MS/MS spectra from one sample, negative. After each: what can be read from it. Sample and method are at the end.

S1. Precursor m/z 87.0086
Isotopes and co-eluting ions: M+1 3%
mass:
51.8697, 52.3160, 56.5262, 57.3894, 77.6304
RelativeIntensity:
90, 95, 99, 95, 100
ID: The ion is C3H3O3-. May be an in-source fragment. Much of the strong signal is not assigned to this ion. RT = 7.5 min CE 35.

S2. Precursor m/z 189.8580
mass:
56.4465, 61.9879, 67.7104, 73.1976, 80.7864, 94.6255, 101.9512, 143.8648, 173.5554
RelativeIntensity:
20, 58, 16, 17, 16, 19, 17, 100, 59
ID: Likely inorganic or metal-containing ion. This scan alone may not settle the call. Confidence 0.78. RT = 7.5 min CE 35.

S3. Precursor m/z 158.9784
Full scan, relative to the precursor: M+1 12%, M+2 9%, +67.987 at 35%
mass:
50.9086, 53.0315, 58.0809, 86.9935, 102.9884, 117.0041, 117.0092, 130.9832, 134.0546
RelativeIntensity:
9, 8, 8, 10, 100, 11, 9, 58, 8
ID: Probably not a sample metabolite as such: magnesium adduct ion, MgC3H3O6-. Confidence 0.86. RT = 7.6 min CE 35.

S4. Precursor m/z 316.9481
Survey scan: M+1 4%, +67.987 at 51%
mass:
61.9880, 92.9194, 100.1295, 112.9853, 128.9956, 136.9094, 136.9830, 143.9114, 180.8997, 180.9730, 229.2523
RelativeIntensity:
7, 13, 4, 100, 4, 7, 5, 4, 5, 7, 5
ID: Likely inorganic or metal-containing ion. Confidence 0.80. RT = 7.6 min CE 35.

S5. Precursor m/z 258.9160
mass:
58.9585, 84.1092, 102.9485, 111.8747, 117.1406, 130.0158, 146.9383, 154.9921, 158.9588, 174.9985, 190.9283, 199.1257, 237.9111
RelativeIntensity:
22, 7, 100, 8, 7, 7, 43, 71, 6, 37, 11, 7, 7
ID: Likely inorganic or metal-containing ion. Confidence 0.80. The spectrum may be mixed. RT = 7.6 min CE 35.

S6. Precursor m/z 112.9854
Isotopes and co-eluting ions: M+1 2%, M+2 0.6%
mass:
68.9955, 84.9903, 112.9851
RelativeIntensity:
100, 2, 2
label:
CF3-, -, C2F3O2- (precursor)
ID: Likely Trifluoroacetic acid, O=C(O)C(F)(F)F (C2HF3O2, [M-H]-). Likely class: Carboxylic acids and derivatives. Confidence 0.81. RT = 7.6 min CE 35.
Ranked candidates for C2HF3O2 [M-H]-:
  Trifluoroacetic acid, O=C(O)C(F)(F)F: 0.81
  other: 0.19

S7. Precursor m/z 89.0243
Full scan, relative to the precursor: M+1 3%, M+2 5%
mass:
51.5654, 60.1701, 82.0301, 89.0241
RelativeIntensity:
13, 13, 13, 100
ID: Ion formula probably C3H5O3-. May be an in-source fragment. RT = 7.6 min CE 35.

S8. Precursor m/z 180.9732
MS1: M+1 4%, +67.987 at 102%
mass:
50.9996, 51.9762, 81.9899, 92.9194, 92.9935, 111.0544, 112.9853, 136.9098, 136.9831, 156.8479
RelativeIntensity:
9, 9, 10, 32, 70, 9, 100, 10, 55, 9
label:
-, -, -, -, -, -, C2F3O2-, -, C2HF3NaO2-, -
ID: Likely Trifluoroacetic acid, O=C(O)C(F)(F)F (C2HF3O2, [M-H+HCOONa]-). This ion alone may not settle the call. Confidence 0.73. RT = 7.6 min CE 35.

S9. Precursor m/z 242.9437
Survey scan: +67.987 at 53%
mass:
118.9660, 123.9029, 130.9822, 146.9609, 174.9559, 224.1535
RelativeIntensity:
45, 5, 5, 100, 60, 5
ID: Likely inorganic or metal-containing ion. This scan alone may not settle the call. Confidence 0.78. RT = 7.6 min CE 35.

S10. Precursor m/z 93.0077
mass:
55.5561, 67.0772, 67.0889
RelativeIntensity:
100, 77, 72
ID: Likely inorganic or metal-containing ion. This scan alone may not settle the call. Confidence 0.78. RT = 7.6 min CE 35.

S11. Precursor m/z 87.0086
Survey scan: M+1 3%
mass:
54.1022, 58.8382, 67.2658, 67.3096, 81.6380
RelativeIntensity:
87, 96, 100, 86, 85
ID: The ion is C3H3O3-. May be an in-source fragment. Much of the strong signal is not assigned to this ion. RT = 7.6 min CE 35.

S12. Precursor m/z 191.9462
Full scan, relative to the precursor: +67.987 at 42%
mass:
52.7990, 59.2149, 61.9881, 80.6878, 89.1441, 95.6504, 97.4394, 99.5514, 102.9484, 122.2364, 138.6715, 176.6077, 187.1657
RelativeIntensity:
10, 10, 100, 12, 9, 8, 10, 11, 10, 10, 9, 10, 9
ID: Likely inorganic or metal-containing ion. This scan alone may not settle the call. Confidence 0.78. RT = 7.6 min CE 35.

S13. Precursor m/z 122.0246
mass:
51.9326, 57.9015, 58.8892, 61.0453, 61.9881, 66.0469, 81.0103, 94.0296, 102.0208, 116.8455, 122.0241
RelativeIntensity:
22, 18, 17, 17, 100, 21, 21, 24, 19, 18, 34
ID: Ion formula probably C6H4NO2-. This scan alone may not settle the call. Much of the strong signal is not assigned to this ion. RT = 7.7 min CE 35.

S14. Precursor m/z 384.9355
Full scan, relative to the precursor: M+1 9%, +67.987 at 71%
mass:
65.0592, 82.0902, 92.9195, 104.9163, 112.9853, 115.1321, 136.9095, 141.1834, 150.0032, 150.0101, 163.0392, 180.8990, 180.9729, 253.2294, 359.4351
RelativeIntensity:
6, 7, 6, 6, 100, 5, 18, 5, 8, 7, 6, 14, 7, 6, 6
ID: Likely inorganic or metal-containing ion. Confidence 0.80. RT = 7.7 min CE 35.

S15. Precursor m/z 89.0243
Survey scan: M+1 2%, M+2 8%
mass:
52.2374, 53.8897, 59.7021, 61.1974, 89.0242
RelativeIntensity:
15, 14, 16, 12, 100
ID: Ion formula probably C3H5O3-. May be an in-source fragment. RT = 7.7 min CE 35.

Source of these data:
Source: Vibrio cholerae
MS platform: Thermo Fusion Orbitrap
Method: rp neg
Genotype: wild type
Strain: N16961 background
Material: bacterial cells
Run details: sample source: Bacterial origin
Dataset: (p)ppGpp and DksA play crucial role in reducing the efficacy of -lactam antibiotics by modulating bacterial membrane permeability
